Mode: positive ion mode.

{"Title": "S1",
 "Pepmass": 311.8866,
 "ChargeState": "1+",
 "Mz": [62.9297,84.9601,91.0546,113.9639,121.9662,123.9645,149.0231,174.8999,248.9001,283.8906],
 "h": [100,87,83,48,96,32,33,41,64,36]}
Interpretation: Reads as inorganic or metal-containing ion. (p = 0.80). Retention 1.4 min.

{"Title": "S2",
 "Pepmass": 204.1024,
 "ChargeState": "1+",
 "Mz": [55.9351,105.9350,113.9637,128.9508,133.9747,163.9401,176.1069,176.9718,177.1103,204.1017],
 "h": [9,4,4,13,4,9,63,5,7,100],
 "ann": ["","","","","","","C11H14NO+ loss of CO","","","C12H14NO2+ precursor"]}
Interpretation: The ion is C12H14NO2+. This scan alone may not settle the call. (p = 0.97). Retention 1.5 min.

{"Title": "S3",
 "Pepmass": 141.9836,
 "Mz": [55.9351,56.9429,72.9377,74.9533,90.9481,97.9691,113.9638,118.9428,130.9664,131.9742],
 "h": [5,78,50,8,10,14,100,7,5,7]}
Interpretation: Reads as inorganic or metal-containing ion. (p = 0.80). Retention 1.6 min.

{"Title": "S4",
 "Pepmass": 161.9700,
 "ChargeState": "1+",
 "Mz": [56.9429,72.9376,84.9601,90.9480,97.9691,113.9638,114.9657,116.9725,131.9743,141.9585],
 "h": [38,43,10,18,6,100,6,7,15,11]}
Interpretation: Reads as inorganic or metal-containing ion. (p = 0.80). Retention 1.6 min.

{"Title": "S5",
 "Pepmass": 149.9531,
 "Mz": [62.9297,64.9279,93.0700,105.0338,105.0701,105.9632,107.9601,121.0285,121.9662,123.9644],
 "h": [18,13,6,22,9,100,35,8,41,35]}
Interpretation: Reads as inorganic or metal-containing ion. This scan alone may not settle the call. (p = 0.76). Retention 1.6 min.

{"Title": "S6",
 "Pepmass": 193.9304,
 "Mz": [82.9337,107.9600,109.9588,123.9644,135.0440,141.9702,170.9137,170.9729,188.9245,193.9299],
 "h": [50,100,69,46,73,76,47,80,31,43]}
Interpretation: Reads as inorganic or metal-containing ion. (p = 0.80). Retention 1.7 min.

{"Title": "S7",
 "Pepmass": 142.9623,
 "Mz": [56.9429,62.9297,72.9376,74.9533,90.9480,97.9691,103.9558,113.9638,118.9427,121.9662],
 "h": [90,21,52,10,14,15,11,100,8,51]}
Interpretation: Reads as inorganic or metal-containing ion. (p = 0.80). Retention 1.8 min.

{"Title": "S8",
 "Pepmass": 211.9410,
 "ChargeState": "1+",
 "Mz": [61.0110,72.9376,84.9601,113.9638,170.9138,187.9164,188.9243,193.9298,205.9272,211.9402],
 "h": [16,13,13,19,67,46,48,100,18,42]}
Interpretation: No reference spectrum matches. No formula scored well. Losses from the precursor: H2O to 193.9298, H3PO4 to 113.9638. Retention 1.9 min.

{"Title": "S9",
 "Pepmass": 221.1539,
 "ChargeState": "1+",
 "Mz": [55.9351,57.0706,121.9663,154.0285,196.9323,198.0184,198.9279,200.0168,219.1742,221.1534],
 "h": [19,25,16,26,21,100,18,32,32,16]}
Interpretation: Ion C14H21O2+, likely [M+H]+ of C14H20O2; structure open. Some main peaks are unassigned, so the spectrum may be mixed. Retention 1.9 min.

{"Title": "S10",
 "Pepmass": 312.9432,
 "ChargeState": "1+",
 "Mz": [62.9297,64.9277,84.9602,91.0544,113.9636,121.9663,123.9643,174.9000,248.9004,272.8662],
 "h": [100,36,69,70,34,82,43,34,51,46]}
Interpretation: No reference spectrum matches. No formula scored well. By mass alone: 91.0544 C7H7+. Often a marker: 91.0544 (benzyl or tropylium); isomers are possible. Retention 1.9 min.

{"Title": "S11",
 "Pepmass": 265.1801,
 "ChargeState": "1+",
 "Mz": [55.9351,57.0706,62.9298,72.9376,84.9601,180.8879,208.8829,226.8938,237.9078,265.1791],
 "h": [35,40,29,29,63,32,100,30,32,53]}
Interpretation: Reads as inorganic or metal-containing ion. (p = 0.80). Retention 2.0 min.

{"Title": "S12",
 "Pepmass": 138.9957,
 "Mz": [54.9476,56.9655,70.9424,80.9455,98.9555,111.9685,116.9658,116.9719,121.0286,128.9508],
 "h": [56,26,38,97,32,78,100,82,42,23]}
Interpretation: Reads as inorganic or metal-containing ion. (p = 0.80). Retention 2.0 min.

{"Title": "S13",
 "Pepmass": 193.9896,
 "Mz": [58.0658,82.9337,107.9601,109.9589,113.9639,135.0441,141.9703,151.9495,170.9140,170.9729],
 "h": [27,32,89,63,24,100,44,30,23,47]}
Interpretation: Reads as inorganic or metal-containing ion. (p = 0.80). Retention 2.0 min.

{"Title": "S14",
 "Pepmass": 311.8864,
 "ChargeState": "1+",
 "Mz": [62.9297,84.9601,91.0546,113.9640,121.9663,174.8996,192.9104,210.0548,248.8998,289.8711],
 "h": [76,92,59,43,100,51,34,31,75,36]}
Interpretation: Reads as inorganic or metal-containing ion. (p = 0.80). Retention 2.0 min.

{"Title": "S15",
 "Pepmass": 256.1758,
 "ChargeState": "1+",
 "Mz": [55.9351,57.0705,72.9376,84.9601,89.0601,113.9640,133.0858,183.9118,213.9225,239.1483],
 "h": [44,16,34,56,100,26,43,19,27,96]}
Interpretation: Tentative composition C10H26NO6+. Retention 2.1 min.

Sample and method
Instrument: Q Exactive Plus
Run type: standard
Method: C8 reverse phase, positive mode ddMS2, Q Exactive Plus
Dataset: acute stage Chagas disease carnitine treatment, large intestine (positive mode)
